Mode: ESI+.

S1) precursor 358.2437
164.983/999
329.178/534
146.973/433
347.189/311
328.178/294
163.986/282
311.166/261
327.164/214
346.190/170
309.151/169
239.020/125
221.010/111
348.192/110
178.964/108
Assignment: No confident formula. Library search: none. Retention time: 8.0 min.

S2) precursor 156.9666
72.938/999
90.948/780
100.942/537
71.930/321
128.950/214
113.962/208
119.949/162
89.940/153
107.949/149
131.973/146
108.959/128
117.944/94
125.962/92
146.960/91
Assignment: Reads as inorganic or metal-containing ion. Retention time: 12.4 min.

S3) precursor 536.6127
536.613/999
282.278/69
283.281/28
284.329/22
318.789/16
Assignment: Best ion formula, uncertain: C37H78N+. Retention time: 10.0 min.

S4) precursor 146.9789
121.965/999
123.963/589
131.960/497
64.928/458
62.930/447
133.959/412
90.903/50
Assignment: Reads as inorganic or metal-containing ion. Retention time: 6.1 min.

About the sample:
Organism or sample type: Mus musculus
MS platform: impact
Study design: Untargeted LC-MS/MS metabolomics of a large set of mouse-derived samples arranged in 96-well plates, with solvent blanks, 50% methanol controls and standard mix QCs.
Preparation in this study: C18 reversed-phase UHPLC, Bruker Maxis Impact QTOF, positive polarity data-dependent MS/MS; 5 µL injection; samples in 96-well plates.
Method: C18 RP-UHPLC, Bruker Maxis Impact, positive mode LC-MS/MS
